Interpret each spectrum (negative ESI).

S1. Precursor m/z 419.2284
[57.0345, 128] C3H5O-
[59.0139, 1000] C2H3O2-
[97.0663, 130] C6H9O-
[236.1236, 90]
[255.2328, 100] C16H31O2- (loss of C4H4O7)
Which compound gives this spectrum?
Tentative composition C20H35O9-. This scan alone may not settle the call. Estimated probability 0.88. The spectrum may be mixed. Retention 5.4 min. CE 30.

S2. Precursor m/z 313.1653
[59.0137, 1000] C2H3O2-
[91.0222, 371]
[135.9579, 209]
[138.1236, 185]
[265.2541, 165]
[313.1661, 265] C16H25O6- precursor
Annotation?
Tentative composition C16H25O6-. This scan alone may not settle the call. Estimated probability 0.87. The spectrum may be mixed. Retention 5.4 min. CE 30.

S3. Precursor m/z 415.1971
[53.0416, 141]
[59.0137, 1000] C2H3O2-
[87.0085, 199] C3H3O3-
[143.0716, 132] C7H11O3-
Best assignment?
Tentative composition C20H31O9-. Estimated probability 0.71. The spectrum may be mixed. Retention 5.4 min. CE 30.

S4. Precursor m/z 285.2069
[57.9887, 278]
[59.0139, 1000] C2H3O2-
[64.0598, 324]
[121.0300, 367] C7H5O2- (loss of C9H24O2)
[134.9769, 255]
[169.9203, 301]
[285.2085, 943] C16H29O4- precursor
Which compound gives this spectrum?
Tentative composition C16H29O4-. Estimated probability 0.80. The spectrum may be mixed. Retention 5.4 min. CE 30.

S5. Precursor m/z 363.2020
[57.0343, 268] C3H5O-
[58.9619, 233]
[59.0139, 1000] C2H3O2-
[89.9980, 234]
[143.0298, 301]
[224.0788, 243]
[266.7473, 242]
Which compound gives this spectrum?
Composition C17H31O8-; not identified further. This scan alone may not settle the call. Estimated probability 0.92. Retention 5.4 min. CE 30.

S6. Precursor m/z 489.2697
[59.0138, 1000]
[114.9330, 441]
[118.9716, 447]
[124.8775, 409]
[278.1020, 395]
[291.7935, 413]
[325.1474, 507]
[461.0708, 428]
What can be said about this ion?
Tentative composition C24H41O10-. This scan alone may not settle the call. Some main peaks are unassigned, so the spectrum may be mixed. The spectrum may be mixed. Retention 5.4 min. CE 30.

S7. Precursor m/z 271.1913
[59.0139, 1000] C2H3O2-
[87.0092, 605] C3H3O3- (loss of C12H24O)
[165.8450, 459]
[167.1142, 371]
[183.1029, 441] C10H15O3- (loss of C5H12O)
[205.7943, 423]
[271.1930, 969] C15H27O4- precursor
Identity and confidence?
Tentative composition C15H27O4-. Estimated probability 0.65. The spectrum may be mixed. Retention 5.4 min. CE 30.

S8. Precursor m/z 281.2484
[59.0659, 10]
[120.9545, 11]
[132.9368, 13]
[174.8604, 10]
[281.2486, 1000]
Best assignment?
Tentative composition C18H33O2-. This scan alone may not settle the call. Retention 5.4 min. CE 30.

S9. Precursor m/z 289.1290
[59.0139, 1000] C2H3O2-
[87.0084, 127] C3H3O3-
[105.9168, 84]
[159.0306, 91] C6H7O5- (loss of C7H14O2)
[289.1288, 170] C13H21O7- precursor
Identity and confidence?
Tentative composition C13H21O7-. Estimated probability 0.85. Retention 5.4 min. CE 30.

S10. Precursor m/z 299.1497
[59.0139, 877] C2H3O2-
[87.0085, 545] C3H3O3-
[88.1193, 338]
[99.0452, 376] C5H7O2-
[217.0038, 976]
[281.1779, 323]
[299.1496, 1000] C15H23O6- precursor
Annotation?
Composition C15H23O6-; not identified further. Another ion of the same compound would help confirm this. Estimated probability 0.90. The spectrum may be mixed. Retention 5.4 min. CE 30.

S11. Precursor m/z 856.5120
[111.0829, 45]
[168.0430, 144] C4H11NO4P-
[180.0603, 53]
[206.9745, 50]
[224.0700, 91] C7H15NO5P-
[226.8192, 45]
[229.1962, 207] C17H25-
[257.2284, 170]
[273.1864, 786] C18H25O2-
[279.2333, 56] C18H31O2-
[281.2505, 56]
[287.2029, 75]
[295.2282, 61] C18H31O3-
[301.2169, 1000] C20H29O2-
[301.2565, 70]
[417.0322, 48]
[469.4784, 40]
[498.2641, 116]
[507.4640, 46]
[526.2946, 53] C27H45NO7P-
[535.4772, 42]
[782.4824, 247]
Annotation?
A weak lead: PC 38:10, C46H72NO8P, [M+CH3COO]-. Estimated probability 0.95. Retention 5.4 min. CE 30.

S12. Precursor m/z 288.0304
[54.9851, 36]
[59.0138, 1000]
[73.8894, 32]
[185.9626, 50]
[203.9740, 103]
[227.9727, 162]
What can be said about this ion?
Formula candidates: C11H12Cl2N3O2-, score 0.25. The spectrum may be mixed. Retention 5.4 min. CE 30.

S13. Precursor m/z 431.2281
[59.0139, 1000] C2H3O2-
[87.0087, 268] C3H3O3-
[182.9898, 229]
[255.3103, 215]
Which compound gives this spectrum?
Composition C21H35O9-; not identified further. This scan alone may not settle the call. Estimated probability 0.94. Retention 5.4 min. CE 30.

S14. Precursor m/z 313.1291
[59.0137, 1000] C2H3O2-
[87.0089, 444] C3H3O3-
[91.0223, 686]
Identity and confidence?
Tentative composition C15H21O7-. Another ion of the same compound would help confirm this. Estimated probability 0.84. The spectrum may be mixed. Retention 5.4 min. CE 30.

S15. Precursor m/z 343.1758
[59.0139, 1000] C2H3O2-
[113.0609, 337] C6H9O2-
[178.1688, 255]
[221.1172, 330] C13H17O3- (loss of C4H10O4)
[283.2639, 784]
Best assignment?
Tentative composition C17H27O7-. Estimated probability 0.88. The spectrum may be mixed. Retention 5.4 min. CE 30.

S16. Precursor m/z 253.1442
[96.8576, 182]
[209.1550, 1000] C13H21O2- (loss of CO2)
[219.0155, 176]
Identity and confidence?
Tentative composition C14H21O4-. Estimated probability 0.89. The spectrum may be mixed. Retention 5.5 min. CE 30.

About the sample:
Organism: Caenorhabditis elegans
Instrument: Thermo Orbitrap ID-X Tribrid
Genotype: wild type
Material: whole worms (day 1 adults)
Time: day 1 adult
Medium: NGM plates with OP50, 51 mM NaCl
Method: negative mode lipidomics, C18
Sample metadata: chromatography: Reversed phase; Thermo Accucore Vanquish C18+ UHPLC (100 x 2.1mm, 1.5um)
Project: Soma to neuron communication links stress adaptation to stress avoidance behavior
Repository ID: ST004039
